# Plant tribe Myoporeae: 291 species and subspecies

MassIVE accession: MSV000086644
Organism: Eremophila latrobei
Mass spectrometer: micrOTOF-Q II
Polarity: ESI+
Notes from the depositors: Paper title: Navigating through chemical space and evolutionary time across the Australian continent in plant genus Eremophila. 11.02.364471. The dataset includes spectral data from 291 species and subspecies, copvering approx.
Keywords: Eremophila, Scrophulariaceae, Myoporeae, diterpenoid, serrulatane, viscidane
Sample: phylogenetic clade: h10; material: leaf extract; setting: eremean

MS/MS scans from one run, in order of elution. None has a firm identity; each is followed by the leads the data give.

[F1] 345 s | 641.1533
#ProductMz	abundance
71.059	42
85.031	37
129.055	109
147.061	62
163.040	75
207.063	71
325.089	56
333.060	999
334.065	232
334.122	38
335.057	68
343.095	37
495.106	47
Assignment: Best ion formula, uncertain: C31H29O15+. (p = 0.77).
Fragment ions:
  495.106 C29H19O8+
  333.060 C16H13O8+
  207.063 C11H11O4+
  163.040 C9H7O3+
  129.055 C6H9O3+

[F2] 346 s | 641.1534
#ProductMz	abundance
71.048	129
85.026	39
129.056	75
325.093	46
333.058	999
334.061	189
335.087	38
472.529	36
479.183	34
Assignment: Best ion formula, uncertain: C31H29O15+. (p = 0.77).
Fragment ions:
  325.093 C15H17O8+
  129.056 C6H9O3+
  71.048 C4H7O+

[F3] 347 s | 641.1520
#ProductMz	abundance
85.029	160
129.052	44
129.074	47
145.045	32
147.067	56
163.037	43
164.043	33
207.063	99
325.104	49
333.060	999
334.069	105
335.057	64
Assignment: Best ion formula, uncertain: C31H29O15+. (p = 0.77).
Fragment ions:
  333.060 C16H13O8+
  207.063 C11H11O4+
  163.037 C9H7O3+
  85.029 C4H5O2+

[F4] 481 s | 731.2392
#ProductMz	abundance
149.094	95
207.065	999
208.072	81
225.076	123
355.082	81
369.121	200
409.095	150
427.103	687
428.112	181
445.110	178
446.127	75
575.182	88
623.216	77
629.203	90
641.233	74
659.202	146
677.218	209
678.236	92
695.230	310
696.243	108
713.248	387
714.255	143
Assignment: Best ion formula, uncertain: C32H43O19+. (p = 0.60).
Fragment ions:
  659.202 C32H35O15+ (H8O4 lost)
  629.203 C28H37O16+
  623.216 C26H39O17+
  575.182 C21H35O18+
  445.110 C22H21O10+
  427.103 C15H23O14+
  409.095 C15H21O13+
  369.121 C17H21O9+
  355.082 C19H15O7+
  225.076 C11H13O5+
  207.065 C11H11O4+

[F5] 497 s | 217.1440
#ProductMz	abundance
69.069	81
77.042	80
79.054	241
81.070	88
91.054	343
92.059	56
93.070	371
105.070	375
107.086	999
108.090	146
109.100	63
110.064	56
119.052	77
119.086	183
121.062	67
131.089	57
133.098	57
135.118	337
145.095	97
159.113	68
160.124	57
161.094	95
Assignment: Best ion formula, uncertain: C11H21O4+. (p = 0.67).
Fragment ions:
  135.118 C10H15+ (CH6O4 lost)
  119.086 C9H11+ (C2H10O4 lost)
  109.100 C8H13+
  107.086 C8H11+
  105.070 C8H9+
  93.070 C7H9+
  91.054 C7H7+
  81.070 C6H9+
  79.054 C6H7+
  69.069 C5H9+

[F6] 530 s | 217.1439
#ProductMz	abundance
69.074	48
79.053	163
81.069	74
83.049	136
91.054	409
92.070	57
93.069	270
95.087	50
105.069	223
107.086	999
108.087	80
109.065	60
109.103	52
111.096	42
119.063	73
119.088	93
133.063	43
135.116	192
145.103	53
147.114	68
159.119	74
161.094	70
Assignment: Best ion formula, uncertain: C11H21O4+. (p = 0.67).
Fragment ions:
  145.103 C11H13+ (H8O4 lost)
  135.116 C10H15+ (CH6O4 lost)
  133.063 C9H9O+ (C2H12O3 lost)
  109.103 C8H13+
  109.065 C7H9O+
  107.086 C8H11+
  105.069 C8H9+
  95.087 C7H11+
  93.069 C7H9+
  91.054 C7H7+
  83.049 C5H7O+
  81.069 C6H9+
  79.053 C6H7+

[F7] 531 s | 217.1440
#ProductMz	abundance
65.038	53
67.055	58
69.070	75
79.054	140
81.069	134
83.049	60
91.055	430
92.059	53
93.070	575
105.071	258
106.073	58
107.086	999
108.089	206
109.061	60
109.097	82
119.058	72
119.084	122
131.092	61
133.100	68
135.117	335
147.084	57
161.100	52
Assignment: Best ion formula, uncertain: C11H21O4+. (p = 0.67).
Fragment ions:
  135.117 C10H15+ (CH6O4 lost)
  133.100 C10H13+ (CH8O4 lost)
  119.084 C9H11+ (C2H10O4 lost)
  107.086 C8H11+
  105.071 C8H9+
  93.070 C7H9+
  91.055 C7H7+
  83.049 C5H7O+
  81.069 C6H9+
  79.054 C6H7+
  69.070 C5H9+
  67.055 C5H7+
  65.038 C5H5+

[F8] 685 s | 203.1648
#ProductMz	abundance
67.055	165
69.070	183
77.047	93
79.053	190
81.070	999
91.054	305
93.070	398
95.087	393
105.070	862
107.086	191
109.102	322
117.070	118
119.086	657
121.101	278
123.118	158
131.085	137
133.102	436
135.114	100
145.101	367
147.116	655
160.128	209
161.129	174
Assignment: Ion formula C11H23O3+; adduct and structure open. A better scan would help confirm this. (p = 0.96).
Fragment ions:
  133.102 C10H13+ (CH10O3 lost)
  123.118 C9H15+ (C2H8O3 lost)
  121.101 C9H13+ (C2H10O3 lost)
  119.086 C9H11+ (C2H12O3 lost)
  109.102 C8H13+ (C3H10O3 lost)
  107.086 C8H11+ (C3H12O3 lost)
  105.070 C8H9+ (C3H14O3 lost)
  95.087 C7H11+
  93.070 C7H9+
  91.054 C7H7+
  81.070 C6H9+
  79.053 C6H7+
  69.070 C5H9+
  67.055 C5H7+

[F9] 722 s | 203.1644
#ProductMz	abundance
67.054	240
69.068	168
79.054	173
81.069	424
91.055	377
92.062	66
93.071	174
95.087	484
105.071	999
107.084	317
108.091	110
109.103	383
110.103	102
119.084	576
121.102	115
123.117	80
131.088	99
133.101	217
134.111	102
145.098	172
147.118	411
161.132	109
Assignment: Ion formula C11H23O3+; adduct and structure open. A better scan would help confirm this. (p = 0.93).
Fragment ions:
  133.101 C10H13+ (CH10O3 lost)
  123.117 C9H15+ (C2H8O3 lost)
  121.102 C9H13+ (C2H10O3 lost)
  119.084 C9H11+ (C2H12O3 lost)
  109.103 C8H13+ (C3H10O3 lost)
  107.084 C8H11+ (C3H12O3 lost)
  105.071 C8H9+ (C3H14O3 lost)
  95.087 C7H11+
  93.071 C7H9+
  91.055 C7H7+
  81.069 C6H9+
  79.054 C6H7+
  69.068 C5H9+
  67.054 C5H7+

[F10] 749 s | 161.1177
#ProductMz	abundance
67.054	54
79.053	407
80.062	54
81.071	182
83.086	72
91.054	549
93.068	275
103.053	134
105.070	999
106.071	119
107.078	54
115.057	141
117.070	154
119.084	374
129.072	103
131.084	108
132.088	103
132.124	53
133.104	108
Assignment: Best ion formula, uncertain: C8H17O3+. A better scan would help confirm this.

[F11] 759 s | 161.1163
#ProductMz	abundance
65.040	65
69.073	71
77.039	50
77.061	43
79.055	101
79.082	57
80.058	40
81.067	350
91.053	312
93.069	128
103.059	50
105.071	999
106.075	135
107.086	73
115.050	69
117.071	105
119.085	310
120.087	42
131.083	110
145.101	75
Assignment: Likely formula C8H16O3 ([M+H]+, ion C8H17O3+).

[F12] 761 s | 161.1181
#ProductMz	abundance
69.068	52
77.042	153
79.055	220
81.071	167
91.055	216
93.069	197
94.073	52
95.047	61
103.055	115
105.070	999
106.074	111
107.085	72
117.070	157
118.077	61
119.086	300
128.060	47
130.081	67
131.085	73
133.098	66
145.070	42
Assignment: Likely formula C8H16O3 ([M+H]+, ion C8H17O3+).

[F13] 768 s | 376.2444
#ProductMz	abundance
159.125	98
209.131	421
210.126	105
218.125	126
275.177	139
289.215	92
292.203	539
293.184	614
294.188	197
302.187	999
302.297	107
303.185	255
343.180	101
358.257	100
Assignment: Best ion formula, uncertain: C22H34NO4+. A better scan would help confirm this. (p = 0.83).
Fragment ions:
  289.215 C19H29O2+ (C3H5NO2 lost)
  275.177 C21H23+

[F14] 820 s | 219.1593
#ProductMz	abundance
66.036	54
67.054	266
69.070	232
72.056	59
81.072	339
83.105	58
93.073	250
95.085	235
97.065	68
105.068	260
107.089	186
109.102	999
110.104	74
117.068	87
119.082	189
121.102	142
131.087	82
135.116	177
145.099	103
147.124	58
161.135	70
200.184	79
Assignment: Likely formula C11H22O4 ([M+H]+, ion C11H23O4+). (p = 0.81).
Fragment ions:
  135.116 C10H15+ (CH8O4 lost)
  121.102 C9H13+ (C2H10O4 lost)
  109.102 C8H13+
  105.068 C8H9+
  97.065 C6H9O+
  95.085 C7H11+
  69.070 C5H9+
  67.054 C5H7+

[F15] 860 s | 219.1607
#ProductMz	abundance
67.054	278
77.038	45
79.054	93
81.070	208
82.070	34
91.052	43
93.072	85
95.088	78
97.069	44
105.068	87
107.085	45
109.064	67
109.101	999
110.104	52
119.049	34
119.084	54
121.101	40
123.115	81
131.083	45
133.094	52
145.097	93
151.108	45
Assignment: Likely formula C11H22O4 ([M+H]+, ion C11H23O4+). (p = 0.83).
Fragment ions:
  123.115 C9H15+ (C2H8O4 lost)
  119.084 C9H11+
  109.101 C8H13+
  109.064 C7H9O+
  107.085 C8H11+
  105.068 C8H9+
  91.052 C7H7+
  81.070 C6H9+
  79.054 C6H7+
  77.038 C6H5+
  67.054 C5H7+
